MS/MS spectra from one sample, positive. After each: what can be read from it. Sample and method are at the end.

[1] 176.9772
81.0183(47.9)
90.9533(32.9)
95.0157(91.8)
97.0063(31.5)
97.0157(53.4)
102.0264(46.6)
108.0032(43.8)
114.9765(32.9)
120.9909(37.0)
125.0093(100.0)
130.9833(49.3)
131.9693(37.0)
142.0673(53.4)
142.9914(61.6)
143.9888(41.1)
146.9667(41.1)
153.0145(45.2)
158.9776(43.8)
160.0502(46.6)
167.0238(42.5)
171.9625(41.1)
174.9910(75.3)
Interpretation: Neutral losses: CH2O to 146.9667, H2S to 142.9914. It comes off at 16 s.

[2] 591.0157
80.0600(8.3)
81.0565(7.8)
84.0873(23.3)
108.0511(30.4)
110.0720(8.3) [C5H8N3+]
121.0631(7.8) [C6H10NaO+]
129.0696(8.6) [C10H9+]
165.1126(8.8)
254.1030(10.3)
301.0725(22.3)
304.0656(15.0)
307.0058(100.0)
308.0088(18.6)
309.0012(23.8)
309.2207(8.1)
309.9961(8.8)
325.0165(14.0)
358.9957(12.0)
368.8817(10.3)
377.0002(19.6)
386.8550(9.3)
568.7820(8.8)
Interpretation: [2M+Na]+ of C10H9ClN4O2S, probably Sulfachloropyridazine, Nc1ccc(S(=O)(=O)Nc2ccc(Cl)nn2)cc1. Likely class: Benzene and substituted derivatives. Another ion of the same compound would help confirm this. It comes off at 155 s.

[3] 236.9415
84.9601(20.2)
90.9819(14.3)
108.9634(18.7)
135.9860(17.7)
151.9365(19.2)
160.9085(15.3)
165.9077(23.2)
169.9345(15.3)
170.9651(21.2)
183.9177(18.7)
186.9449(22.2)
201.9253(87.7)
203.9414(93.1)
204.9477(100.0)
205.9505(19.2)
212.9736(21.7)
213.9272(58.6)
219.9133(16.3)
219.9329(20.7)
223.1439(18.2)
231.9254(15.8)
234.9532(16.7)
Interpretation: Reads as inorganic or metal-containing ion. This scan alone may not settle the call. It comes off at 83 s.

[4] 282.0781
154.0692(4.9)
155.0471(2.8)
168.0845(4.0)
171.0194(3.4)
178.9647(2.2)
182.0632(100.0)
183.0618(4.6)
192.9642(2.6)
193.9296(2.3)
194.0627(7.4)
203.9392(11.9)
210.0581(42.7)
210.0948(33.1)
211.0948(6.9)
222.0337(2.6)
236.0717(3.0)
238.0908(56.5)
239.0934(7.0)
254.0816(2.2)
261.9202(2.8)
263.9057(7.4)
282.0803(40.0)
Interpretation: Tentative formulas, best first: C13H16NO4S+ (60% of fragment height). Neutral losses: CO2 to 238.0908. It comes off at 138 s.

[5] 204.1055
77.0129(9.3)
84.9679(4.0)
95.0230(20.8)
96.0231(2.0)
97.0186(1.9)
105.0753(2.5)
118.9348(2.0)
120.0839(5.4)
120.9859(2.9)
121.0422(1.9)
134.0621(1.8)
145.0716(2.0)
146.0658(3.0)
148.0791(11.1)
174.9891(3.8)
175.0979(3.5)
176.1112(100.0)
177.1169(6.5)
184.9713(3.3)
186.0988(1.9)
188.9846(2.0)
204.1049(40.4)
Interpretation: Tentative formulas, best first: C9H18NO2S+ (32% of fragment height). Top candidate: [M+H]+ of C9H17NO2S. If C9H18NO2S+: peaks explained: 176.1112 C8H18NOS+, 148.0791 C6H14NOS+, 120.0839 C5H14NS+. Neutral losses: CO to 176.1112. It comes off at 145 s.

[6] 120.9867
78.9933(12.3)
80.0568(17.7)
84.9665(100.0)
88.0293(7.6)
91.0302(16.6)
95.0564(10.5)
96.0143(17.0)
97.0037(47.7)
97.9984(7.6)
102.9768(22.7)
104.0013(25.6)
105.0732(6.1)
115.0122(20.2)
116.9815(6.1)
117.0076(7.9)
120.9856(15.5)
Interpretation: Neutral losses: H2O to 102.9768, 2 H2O to 84.9665. It comes off at 80 s.

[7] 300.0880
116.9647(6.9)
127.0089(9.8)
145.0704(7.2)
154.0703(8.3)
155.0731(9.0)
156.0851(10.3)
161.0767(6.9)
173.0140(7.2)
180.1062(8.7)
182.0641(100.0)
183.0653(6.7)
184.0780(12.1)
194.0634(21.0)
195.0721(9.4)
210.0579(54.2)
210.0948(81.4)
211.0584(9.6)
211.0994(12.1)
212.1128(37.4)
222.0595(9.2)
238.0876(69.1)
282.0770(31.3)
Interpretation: Tentative formulas, best first: C11H19NNaO5S+ (97% of fragment height); C13H18NO5S+ (87% of fragment height). It comes off at 141 s.

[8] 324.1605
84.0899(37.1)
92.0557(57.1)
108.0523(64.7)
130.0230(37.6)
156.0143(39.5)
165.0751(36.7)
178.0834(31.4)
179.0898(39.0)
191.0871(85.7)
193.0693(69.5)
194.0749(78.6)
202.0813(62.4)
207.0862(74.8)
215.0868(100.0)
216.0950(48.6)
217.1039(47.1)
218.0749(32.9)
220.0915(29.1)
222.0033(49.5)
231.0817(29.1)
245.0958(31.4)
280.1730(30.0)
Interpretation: Neutral losses: CO2 to 280.1730. It comes off at 154 s.

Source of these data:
Mass spectrometer: impact
Run type: standard
Material: standard mix: sulfamethazine, sulfadimethoxine, sulfachloropyridazine, coumarin-314, sulfamethizole, amitriptyline
Method: aqueous extract, LC-MS positive
Title: Leishmania major ear infection Apr 2017
Keywords: cutaneous leishmaniasis, ear
